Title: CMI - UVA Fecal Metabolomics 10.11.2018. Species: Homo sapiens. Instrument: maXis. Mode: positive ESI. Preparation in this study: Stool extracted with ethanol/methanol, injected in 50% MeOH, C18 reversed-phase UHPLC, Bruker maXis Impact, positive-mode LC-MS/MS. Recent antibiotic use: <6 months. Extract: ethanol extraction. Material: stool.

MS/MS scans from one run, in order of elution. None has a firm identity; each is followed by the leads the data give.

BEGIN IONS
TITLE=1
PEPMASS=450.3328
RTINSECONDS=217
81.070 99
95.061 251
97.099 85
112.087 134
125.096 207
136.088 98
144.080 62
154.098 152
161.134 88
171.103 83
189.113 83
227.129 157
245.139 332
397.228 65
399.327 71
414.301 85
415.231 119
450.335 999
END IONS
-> Low-mass fragments fit 144.080 C10H10N+, 125.096 C8H13O+, 112.087 C5H10N3+, 95.061 C5H7N2+, 81.070 C6H9+.

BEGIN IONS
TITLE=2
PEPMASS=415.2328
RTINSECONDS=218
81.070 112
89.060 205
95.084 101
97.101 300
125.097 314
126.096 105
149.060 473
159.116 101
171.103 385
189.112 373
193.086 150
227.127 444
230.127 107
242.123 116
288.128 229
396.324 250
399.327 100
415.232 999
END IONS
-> Best ion formula, uncertain: C21H35O8+.
Peak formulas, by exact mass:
- 415.232 = C21H35O8+ precursor
- 227.127 = C12H19O4+
- 193.086 = C11H13O3+
- 189.112 = C9H17O4+
- 149.060 = C9H9O2+
- 125.097 = C8H13O+
- 97.101 = C7H13+
- 89.060 = C4H9O2+
- 81.070 = C6H9+

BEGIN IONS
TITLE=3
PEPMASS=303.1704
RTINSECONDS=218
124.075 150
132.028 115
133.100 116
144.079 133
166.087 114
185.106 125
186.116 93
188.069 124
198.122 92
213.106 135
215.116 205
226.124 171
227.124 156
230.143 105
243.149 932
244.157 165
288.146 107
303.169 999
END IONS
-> C17H23N2O3+; most likely C17H22N2O3 as [M+H]+. No structure assigned.
Peak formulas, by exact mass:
- 303.169 = C17H23N2O3+ precursor
- 288.146 = C16H20N2O3+•
- 244.157 = C15H20N2O+•
- 243.149 = C15H19N2O+ loss of C2H4O2
- 186.116 = C12H14N2+•
- 185.106 = C12H13N2+
- 124.075 = C7H10NO+

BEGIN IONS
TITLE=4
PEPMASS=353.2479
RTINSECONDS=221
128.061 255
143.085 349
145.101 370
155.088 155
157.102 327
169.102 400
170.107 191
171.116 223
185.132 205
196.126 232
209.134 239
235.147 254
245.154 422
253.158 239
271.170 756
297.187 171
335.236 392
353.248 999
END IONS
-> Ion formula C24H33O2+; adduct and structure open.
Peak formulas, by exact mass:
- 353.248 = C24H33O2+ precursor
- 335.236 = C24H31O+ loss of H2O
- 253.158 = C18H21O+
- 245.154 = C16H21O2+
- 235.147 = C18H19+
- 185.132 = C14H17+
- 169.102 = C13H13+
- 157.102 = C12H13+
- 145.101 = C11H13+
- 143.085 = C11H11+

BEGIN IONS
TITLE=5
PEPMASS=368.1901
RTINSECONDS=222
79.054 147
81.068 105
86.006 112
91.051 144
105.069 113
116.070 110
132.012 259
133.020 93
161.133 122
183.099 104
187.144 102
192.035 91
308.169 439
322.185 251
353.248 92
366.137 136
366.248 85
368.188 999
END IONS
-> Best ion formula, uncertain: C19H30NO4S+. This scan alone may not settle the call.

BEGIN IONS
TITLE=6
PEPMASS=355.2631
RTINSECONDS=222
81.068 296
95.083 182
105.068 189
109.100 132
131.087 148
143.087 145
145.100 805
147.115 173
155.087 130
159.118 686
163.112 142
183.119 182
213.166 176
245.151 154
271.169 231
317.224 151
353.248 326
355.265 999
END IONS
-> Ion formula C24H35O2+; adduct and structure open. This scan alone may not settle the call.

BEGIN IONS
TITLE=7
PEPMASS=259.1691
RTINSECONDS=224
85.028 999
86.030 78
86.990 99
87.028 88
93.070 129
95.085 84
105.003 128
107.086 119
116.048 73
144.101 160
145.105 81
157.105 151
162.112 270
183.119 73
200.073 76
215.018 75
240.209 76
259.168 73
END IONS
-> Best ion formula, uncertain: C17H23O2+.
Peak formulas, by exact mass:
- 259.168 = C17H23O2+ precursor
- 107.086 = C8H11+
- 95.085 = C7H11+
- 93.070 = C7H9+
- 85.028 = C4H5O2+

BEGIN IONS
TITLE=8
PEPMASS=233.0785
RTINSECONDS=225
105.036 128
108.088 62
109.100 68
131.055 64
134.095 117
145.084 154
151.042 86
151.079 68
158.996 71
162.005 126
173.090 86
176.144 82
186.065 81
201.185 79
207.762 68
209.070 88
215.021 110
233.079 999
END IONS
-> Best ion formula, uncertain: C11H14NaO4+. This scan alone may not settle the call.

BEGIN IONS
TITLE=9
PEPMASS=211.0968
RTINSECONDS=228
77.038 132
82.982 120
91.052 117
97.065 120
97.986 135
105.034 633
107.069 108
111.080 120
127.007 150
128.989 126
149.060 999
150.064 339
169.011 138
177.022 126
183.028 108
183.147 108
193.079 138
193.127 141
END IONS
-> C11H15O4+; most likely C11H14O4 as [M+H]+. No structure assigned.

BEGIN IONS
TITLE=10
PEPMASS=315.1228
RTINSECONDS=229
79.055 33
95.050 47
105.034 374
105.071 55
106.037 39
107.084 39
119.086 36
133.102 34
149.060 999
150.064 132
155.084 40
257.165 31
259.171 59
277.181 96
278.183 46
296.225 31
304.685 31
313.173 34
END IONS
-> Tentatively Diethylene glycol dibenzoate, O=C(OCCOCCOC(=O)c1ccccc1)c1ccccc1 or a related isomer (C18H18O5, [M+H]+). This scan alone may not settle the call.
Ranked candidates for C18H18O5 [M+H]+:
- Diethylene glycol dibenzoate, O=C(OCCOCCOC(=O)c1ccccc1)c1ccccc1: 46%
- other: 54%
Peak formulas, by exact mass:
- 149.060 = C9H9O2+
- 105.034 = C7H5O+

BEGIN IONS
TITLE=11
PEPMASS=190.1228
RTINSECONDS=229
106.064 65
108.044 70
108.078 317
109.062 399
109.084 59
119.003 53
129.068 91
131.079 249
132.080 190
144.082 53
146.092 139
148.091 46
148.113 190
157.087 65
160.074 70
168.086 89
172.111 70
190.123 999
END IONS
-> Ion formula C12H16NO+; adduct and structure open. This scan alone may not settle the call.

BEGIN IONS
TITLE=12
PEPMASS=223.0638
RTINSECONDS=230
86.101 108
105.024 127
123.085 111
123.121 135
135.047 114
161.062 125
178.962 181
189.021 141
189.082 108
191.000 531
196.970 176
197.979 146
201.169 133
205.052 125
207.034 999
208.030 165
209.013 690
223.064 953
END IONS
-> Best ion formula, uncertain: C9H19S3+. This scan alone may not settle the call. Much of the strong signal is not assigned to this ion.

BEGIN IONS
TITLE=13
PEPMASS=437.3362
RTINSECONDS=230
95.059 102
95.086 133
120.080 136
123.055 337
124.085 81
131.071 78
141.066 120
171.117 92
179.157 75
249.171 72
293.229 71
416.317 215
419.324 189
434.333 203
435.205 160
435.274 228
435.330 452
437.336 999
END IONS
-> Low-mass fragments fit 171.117 C13H15+, 141.066 C6H9N2O2+, 123.055 C6H7N2O+.

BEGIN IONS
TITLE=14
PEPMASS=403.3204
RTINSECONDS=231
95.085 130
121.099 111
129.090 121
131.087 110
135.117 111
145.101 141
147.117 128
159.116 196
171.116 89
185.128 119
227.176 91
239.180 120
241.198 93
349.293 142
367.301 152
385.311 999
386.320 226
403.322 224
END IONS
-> Ion formula C26H43O3+; adduct and structure open. This scan alone may not settle the call.

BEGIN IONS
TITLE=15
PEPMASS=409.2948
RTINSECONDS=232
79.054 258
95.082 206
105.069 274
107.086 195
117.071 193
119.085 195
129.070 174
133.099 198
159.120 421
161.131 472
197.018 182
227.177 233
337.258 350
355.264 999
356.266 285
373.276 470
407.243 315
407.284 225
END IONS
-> Ion formula C24H41O5+; adduct and structure open. Much of the strong signal is not assigned to this ion.

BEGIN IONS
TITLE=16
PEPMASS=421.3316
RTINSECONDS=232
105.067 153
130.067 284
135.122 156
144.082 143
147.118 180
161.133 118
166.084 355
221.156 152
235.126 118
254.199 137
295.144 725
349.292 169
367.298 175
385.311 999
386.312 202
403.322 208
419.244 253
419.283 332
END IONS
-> Ion formula C26H45O4+; adduct and structure open.

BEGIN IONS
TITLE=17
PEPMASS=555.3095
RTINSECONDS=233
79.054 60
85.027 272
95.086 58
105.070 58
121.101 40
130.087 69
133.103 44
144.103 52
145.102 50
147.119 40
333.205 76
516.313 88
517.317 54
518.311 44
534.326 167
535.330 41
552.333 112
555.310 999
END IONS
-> Low-mass fragments fit 121.101 C9H13+, 95.086 C7H11+, 79.054 C6H7+.

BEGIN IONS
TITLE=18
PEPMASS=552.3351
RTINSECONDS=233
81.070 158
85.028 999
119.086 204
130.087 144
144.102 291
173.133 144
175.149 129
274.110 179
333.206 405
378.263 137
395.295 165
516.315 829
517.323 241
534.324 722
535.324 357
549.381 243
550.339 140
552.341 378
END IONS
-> Best ion formula, uncertain: C30H50NO6S+. This scan alone may not settle the call.
Peak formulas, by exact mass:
- 534.324 = C30H48NO5S+ loss of H2O
- 517.323 = C30H47NO4S+•
- 516.315 = C30H46NO4S+ loss of 2 H2O
- 395.295 = C27H39O2+
- 378.263 = C22H36NO4+
- 333.206 = C20H29O4+
- 274.110 = C12H20NO4S+
- 175.149 = C13H19+
- 173.133 = C13H17+
- 144.102 = C7H14NO2+
- 130.087 = C6H12NO2+
- 119.086 = C9H11+
- 85.028 = C4H5O2+
- 81.070 = C6H9+

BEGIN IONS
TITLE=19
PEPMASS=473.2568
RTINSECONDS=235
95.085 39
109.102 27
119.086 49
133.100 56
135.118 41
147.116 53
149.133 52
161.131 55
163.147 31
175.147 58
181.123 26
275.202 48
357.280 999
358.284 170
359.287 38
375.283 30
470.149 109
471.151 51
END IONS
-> Ion formula C24H41O7S+; adduct and structure open. This scan alone may not settle the call.

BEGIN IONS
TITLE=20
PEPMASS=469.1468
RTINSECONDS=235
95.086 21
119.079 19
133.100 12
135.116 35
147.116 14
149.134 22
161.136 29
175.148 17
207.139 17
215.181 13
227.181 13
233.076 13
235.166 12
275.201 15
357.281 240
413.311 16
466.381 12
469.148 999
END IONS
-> Best ion formula, uncertain: C23H26NaO9+. Another ion of the same compound would help confirm this.

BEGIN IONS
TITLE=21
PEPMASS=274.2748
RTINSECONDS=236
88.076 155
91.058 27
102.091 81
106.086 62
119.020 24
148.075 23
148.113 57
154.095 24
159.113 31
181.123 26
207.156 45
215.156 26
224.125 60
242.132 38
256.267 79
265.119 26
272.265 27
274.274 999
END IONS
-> Best ion formula, uncertain: C16H36NO2+.

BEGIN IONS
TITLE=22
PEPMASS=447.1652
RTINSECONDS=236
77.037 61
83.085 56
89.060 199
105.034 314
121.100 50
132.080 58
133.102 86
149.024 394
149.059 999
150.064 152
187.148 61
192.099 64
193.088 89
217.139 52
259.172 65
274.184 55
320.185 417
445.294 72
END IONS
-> Best ion formula, uncertain: C23H27O9+.
Peak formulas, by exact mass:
- 187.148 = C14H19+
- 149.059 = C9H9O2+
- 133.102 = C10H13+
- 105.034 = C7H5O+
- 89.060 = C4H9O2+
- 83.085 = C6H11+

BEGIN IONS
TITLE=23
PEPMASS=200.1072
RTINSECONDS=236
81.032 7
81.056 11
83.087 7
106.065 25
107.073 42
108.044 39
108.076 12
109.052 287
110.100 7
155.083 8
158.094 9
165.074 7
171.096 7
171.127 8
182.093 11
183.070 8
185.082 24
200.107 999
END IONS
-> C13H14NO+; most likely C13H13NO as [M+H]+. No structure assigned. Likely class: Benzene and substituted derivatives. This scan alone may not settle the call.
Peak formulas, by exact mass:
- 200.107 = C13H14NO+ precursor
- 109.052 = C6H7NO+•
- 108.044 = C6H6NO+ loss of C7H8
- 107.073 = C7H9N+•
- 106.065 = C7H8N+ loss of C6H6O

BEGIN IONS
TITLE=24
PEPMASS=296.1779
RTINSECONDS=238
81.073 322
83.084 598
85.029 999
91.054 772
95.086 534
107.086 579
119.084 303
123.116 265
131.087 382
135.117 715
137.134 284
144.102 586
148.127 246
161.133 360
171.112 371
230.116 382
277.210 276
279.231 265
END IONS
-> Low-mass fragments fit 161.133 C12H17+, 135.117 C10H15+, 91.054 C7H7+. Possible markers: 91.054 (benzyl or tropylium).

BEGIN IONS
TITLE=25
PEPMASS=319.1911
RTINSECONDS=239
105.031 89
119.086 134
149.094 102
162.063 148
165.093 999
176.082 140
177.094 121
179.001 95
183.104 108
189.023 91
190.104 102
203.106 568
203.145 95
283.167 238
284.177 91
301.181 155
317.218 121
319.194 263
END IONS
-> Best ion formula, uncertain: C19H27O4+.
